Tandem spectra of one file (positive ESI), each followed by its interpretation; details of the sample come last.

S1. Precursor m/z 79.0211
79.0210 999 C2H7OS+ (precursor)
63.9977 510
61.0106 180 C2H5S+
62.0185 40
62.9899 18
Assignment: [M+H]+ of C2H6OS: Dimethyl sulfoxide, C[S+](C)[O-]. Confidence 0.90. It comes off at 13.7 min.
Candidates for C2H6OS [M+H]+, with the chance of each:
- Dimethyl sulfoxide, C[S+](C)[O-] 90%
- not listed 10%

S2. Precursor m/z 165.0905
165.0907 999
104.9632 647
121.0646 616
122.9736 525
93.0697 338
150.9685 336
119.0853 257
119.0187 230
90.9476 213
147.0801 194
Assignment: Composition C10H13O2+; not identified further. Possibly formed in the source. It comes off at 13.7 min.

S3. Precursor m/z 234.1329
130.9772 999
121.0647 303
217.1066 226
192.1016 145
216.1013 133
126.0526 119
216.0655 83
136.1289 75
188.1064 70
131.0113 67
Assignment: Ion formula probably C10H20NO5+. This ion alone may not settle the call. It comes off at 13.6 min.

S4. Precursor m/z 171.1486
171.1488 999 C9H19N2O+ (precursor)
89.0708 394 C3H9N2O+
72.0443 152 C3H6NO+
157.0174 61
153.0907 55
125.0958 48 C8H13O+
57.0699 47 C4H9+
83.0854 43 C6H11+
73.0283 37
111.0804 29 C7H11O+
Assignment: [M+H]+ of C9H18N2O; a weak lead is 3-Cyclohexyl-1,1-dimethylurea, CN(C)C(=O)NC1CCCCC1 or something close to it. Confidence 0.57. It comes off at 13.8 min.
Candidates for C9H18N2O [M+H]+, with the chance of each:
- 3-Cyclohexyl-1,1-dimethylurea, CN(C)C(=O)NC1CCCCC1 29%
- not listed 71%

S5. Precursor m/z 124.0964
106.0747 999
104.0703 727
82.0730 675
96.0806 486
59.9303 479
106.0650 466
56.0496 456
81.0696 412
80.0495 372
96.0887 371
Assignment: No annotation. It comes off at 13.6 min.

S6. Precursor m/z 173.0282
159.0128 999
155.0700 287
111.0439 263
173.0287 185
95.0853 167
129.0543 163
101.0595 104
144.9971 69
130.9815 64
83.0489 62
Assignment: Fragments with one fitting formula: 111.0439 C6H7O2+, 101.0595 C5H9O2+, 83.0489 C5H7O+. It comes off at 13.6 min.

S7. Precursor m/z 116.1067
84.0443 999
88.0756 777 C4H10NO+
116.1068 689 C6H14NO+ (precursor)
56.0496 462 C3H6N+
60.0445 417 C2H6NO+
71.0491 226 C4H7O+
70.0651 199 C4H8N+
74.0963 195 C4H12N+
99.0439 115
72.0807 80 C4H10N+
Assignment: Composition C6H14NO+; not identified further. Confidence 1.00. It comes off at 13.7 min.

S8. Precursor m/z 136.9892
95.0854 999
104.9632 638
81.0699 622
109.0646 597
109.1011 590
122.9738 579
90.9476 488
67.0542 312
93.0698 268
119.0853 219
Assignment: Reads as iron adduct ion (FeC2H9O3+). Confidence 0.97. It comes off at 13.8 min.

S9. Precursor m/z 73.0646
55.0543 999 C4H7+
73.0647 767 C4H9O+ (precursor)
53.0023 42
58.0414 35
53.0387 33
Assignment: Ion C4H9O+, likely [M+H]+ of C4H8O; structure open. Class: Organooxygen compounds. Confidence 0.95. It comes off at 13.8 min.
Candidates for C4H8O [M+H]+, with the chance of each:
- Butanone, CCC(C)=O 47%
- 2-methylpropanal, CC(C)C=O 11%
- not listed 42%

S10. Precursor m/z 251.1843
59.0492 999 C3H7O+
98.9840 203
117.0908 166 C6H13O2+
57.0336 76 C3H5O+
219.0483 73
205.1218 62
233.1532 56
233.1166 55
191.1064 39
173.1322 39
Assignment: Ion C12H27O5+, likely [M+H]+ of C12H26O5; structure open. Class: Organooxygen compounds. Confidence 0.81. It comes off at 13.7 min.
Candidates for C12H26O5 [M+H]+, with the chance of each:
- Tetrapropylene glycol, CC(O)COC(C)COC(C)COC(C)CO 49%
- not listed 51%

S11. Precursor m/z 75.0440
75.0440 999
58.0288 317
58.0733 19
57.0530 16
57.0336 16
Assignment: Ion C3H7O2+, likely [M+H]+ of C3H6O2; structure open. It comes off at 13.7 min.

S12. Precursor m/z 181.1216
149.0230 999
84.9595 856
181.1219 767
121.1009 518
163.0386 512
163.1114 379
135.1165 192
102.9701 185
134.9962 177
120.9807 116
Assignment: Ion C11H17O2+, likely [M+H]+ of C11H16O2; structure open. Much of the strong signal is not assigned to this ion. It comes off at 13.8 min.

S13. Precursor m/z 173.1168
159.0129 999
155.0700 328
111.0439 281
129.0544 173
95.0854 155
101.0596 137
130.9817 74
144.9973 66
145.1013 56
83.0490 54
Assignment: Composition C9H17O3+; not identified further. This ion alone may not settle the call. It comes off at 13.6 min.

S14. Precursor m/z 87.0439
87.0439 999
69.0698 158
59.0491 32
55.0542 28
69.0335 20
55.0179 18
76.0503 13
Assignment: Composition C4H7O2+; not identified further. This ion alone may not settle the call. It comes off at 13.8 min.

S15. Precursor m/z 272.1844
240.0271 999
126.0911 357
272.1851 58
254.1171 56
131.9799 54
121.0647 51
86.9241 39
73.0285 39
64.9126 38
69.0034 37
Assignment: Fragments with one fitting formula: 126.0911 C7H12NO+. It comes off at 13.8 min.

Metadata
Instrument: Q Exactive HF
Study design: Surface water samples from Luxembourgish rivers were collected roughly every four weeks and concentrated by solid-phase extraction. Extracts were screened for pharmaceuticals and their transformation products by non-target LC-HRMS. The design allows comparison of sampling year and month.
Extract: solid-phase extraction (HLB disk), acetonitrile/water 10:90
Method: LC-HRMS Q Exactive HF, positive mode
Setting: river, Luxembourg monitoring
Material: river surface water
Title: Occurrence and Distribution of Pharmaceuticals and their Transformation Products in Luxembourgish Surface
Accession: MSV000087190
